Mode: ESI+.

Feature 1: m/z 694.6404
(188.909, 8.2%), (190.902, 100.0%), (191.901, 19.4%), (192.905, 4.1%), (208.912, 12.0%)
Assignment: Reads as inorganic or metal-containing ion. Confidence 0.80. Eluted at 10.7 min.

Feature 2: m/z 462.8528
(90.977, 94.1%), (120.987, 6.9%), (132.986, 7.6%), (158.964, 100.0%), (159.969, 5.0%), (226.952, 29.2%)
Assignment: Likely salt cluster ion: C4H8O10Cl2Na6K+. Confidence 0.87. Eluted at 11.5 min.

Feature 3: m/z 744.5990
(252.269, 22.9%) = C17H34N+, (253.275, 4.3%), (264.268, 100.0%) = C18H34N+, (265.271, 20.6%), (266.275, 4.5%), (282.280, 10.6%), (300.288, 5.5%), (534.526, 7.0%) = C35H68NO2+, (546.523, 33.9%) = C36H68NO2+, (547.528, 10.8%), (548.537, 9.2%), (564.532, 15.7%), (565.544, 13.0%), (726.592, 5.9%)
Assignment: Tentatively the lipid HexCer 36:1;O3 (C42H81NO9, [M+H]+). Confidence 0.60. Eluted at 10.4 min.

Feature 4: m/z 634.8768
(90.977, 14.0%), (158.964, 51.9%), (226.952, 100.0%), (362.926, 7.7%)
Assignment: Reads as inorganic or metal-containing ion. Confidence 0.80. Eluted at 11.5 min.

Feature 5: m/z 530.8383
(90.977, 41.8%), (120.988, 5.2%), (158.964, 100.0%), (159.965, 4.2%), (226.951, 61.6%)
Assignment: Likely salt cluster ion: C5H9O12Cl2Na7K+. Confidence 0.85. Eluted at 11.3 min.

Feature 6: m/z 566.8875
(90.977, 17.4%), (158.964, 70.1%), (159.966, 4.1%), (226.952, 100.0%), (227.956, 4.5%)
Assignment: Reads as inorganic or metal-containing ion. Confidence 0.80. Eluted at 11.4 min.

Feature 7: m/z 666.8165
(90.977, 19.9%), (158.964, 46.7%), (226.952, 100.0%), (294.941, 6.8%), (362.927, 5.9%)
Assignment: Reads as inorganic or metal-containing ion. Confidence 0.80. Eluted at 11.3 min.

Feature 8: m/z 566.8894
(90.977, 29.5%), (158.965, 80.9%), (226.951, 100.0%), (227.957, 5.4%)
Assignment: Reads as inorganic or metal-containing ion. Confidence 0.80. Eluted at 11.4 min.

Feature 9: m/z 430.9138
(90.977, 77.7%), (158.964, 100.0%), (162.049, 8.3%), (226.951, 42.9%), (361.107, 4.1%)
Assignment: Likely salt cluster ion: C6H6O12Na7+. Confidence 0.84. Eluted at 11.4 min.

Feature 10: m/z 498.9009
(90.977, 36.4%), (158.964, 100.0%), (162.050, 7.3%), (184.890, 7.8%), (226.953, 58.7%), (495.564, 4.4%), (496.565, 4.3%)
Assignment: Likely salt cluster ion: C7H3O10F6Na6+. Confidence 0.96. Eluted at 11.2 min.

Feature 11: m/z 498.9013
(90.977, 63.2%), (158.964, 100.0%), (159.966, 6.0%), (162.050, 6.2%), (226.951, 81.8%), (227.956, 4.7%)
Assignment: Likely salt cluster ion: C7H3O10F6Na6+. Confidence 0.96. Eluted at 11.3 min.

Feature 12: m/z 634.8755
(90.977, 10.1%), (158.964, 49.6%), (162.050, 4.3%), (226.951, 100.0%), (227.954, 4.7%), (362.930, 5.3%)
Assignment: Reads as inorganic or metal-containing ion. Confidence 0.80. Eluted at 11.4 min.

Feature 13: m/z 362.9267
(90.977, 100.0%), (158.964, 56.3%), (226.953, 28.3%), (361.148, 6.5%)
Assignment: Reads as inorganic or metal-containing ion. Confidence 0.80. Eluted at 11.5 min.

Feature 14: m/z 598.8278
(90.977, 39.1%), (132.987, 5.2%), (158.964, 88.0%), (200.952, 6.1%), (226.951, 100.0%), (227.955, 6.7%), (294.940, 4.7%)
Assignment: Reads as inorganic or metal-containing ion. Confidence 0.80. Eluted at 11.4 min.

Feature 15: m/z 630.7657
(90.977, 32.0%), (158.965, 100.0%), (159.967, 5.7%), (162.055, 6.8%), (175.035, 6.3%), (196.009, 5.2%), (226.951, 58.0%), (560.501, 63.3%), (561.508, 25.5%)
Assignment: Reads as inorganic or metal-containing ion. Confidence 0.80. Eluted at 11.1 min.

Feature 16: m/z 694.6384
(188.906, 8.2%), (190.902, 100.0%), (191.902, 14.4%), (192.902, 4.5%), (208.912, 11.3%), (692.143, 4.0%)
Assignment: Reads as inorganic or metal-containing ion. Confidence 0.80. Eluted at 10.5 min.

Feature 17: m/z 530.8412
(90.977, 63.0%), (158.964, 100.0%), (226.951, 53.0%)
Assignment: Likely salt cluster ion: C5H9O12Cl2Na7K+. Confidence 0.85. Eluted at 11.3 min.

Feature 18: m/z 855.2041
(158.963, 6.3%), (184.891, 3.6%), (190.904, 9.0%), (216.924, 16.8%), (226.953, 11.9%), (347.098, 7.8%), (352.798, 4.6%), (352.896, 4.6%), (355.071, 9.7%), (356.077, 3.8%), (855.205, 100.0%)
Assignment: Reads as siloxane background ion. A better scan would help confirm this. Confidence 0.93. Eluted at 10.8 min.

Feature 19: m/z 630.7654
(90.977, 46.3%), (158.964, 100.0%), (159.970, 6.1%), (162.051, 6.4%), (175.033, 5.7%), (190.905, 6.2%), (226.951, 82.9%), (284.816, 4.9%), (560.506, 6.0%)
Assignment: Reads as inorganic or metal-containing ion. Confidence 0.80. Eluted at 11.1 min.

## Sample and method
Species: Kyphosus hawaiiensis
MS platform: maXis
Study design: Untargeted metabolomics of gut sections from Kyphosus fish fed monodiets of seaweeds (Sargassum, Gracilaria or a mixture) in captivity, compared with wild-caught fish. The design compares diets and gut sections.
Preparation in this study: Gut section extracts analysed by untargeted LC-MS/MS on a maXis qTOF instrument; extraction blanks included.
Treatment: mixed Sargassum and Gracilaria diet
Setting: farmed
Material: gut (foregut or midgut)
Data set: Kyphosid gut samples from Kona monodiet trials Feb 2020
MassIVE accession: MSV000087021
